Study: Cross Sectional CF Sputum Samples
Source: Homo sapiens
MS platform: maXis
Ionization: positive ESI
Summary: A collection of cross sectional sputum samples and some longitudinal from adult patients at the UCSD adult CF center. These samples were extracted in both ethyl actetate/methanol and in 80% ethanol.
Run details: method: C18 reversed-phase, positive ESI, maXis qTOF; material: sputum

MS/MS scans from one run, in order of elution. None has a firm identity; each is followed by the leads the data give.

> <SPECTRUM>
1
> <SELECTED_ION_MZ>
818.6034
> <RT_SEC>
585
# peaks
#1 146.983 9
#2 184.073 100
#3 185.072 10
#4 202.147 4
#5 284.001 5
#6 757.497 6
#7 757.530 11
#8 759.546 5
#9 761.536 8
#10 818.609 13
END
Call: Likely the lipid PC O-40:7 (C48H84NO7P, [M+H]+). Estimated probability 0.74.

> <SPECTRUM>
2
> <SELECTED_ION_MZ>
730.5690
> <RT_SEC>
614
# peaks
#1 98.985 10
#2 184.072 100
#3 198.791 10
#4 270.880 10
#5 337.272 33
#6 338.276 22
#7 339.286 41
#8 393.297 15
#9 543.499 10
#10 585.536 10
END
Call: Best ion formula, uncertain: C41H81NO7P+. This scan alone may not settle the call. Estimated probability 0.67.
Peaks: 585.536 = C36H74O3P+ (C5H7NO4 lost) | 393.297 = C24H41O4+ | 337.272 = C21H37O3+

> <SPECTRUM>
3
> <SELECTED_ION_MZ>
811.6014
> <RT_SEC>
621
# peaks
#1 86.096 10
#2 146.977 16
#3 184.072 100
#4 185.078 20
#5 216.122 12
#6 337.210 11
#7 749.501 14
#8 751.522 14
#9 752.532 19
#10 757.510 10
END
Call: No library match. No confident formula. Losses from the precursor: C3H9N to 752.532. Small ions: 86.096 C5H12N+.

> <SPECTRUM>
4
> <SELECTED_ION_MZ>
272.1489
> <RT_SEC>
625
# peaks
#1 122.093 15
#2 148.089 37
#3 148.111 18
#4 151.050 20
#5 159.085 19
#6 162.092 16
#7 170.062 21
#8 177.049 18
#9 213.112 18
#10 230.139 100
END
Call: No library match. Tentative formulas, best first: C13H22NO5+ 0.50. If C13H22NO5+: fragment formulas: 230.139 C11H20NO4+, 213.112 C11H17O4+, 162.092 C10H12NO+, 148.111 C10H14N+. Losses from the precursor: C2H2O to 230.139.

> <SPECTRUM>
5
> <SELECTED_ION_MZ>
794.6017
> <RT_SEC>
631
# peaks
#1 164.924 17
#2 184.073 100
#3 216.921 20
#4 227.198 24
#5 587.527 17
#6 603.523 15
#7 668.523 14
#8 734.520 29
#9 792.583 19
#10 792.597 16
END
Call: Tentatively the lipid PC O-38:4;O (C46H86NO8P, [M+H-H2O]+). This scan alone may not settle the call. Estimated probability 0.69.
Peaks: 734.520 = C43H75O7P+•

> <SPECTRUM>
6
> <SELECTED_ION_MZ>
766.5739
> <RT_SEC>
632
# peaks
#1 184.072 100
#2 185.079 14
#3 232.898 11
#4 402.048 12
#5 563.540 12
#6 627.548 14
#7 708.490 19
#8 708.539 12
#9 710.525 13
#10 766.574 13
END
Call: Best ion formula, uncertain: C44H81NO7P+. Estimated probability 0.81.
Peaks: 766.574 = precursor | 627.548 = C38H76O4P+ (C6H5NO3 lost) | 563.540 = C37H71O3+

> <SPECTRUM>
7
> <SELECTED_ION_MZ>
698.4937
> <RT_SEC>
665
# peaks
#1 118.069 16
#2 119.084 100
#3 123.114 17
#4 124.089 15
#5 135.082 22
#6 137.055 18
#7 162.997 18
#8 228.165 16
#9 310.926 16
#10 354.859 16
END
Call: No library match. No confident formula.

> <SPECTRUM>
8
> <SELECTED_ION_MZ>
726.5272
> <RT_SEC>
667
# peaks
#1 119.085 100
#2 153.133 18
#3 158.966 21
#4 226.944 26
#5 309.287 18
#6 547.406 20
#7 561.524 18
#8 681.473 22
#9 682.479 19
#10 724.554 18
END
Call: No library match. No confident formula. Losses from the precursor: C2H7N to 681.473. Small ions: 119.085 C9H11+.
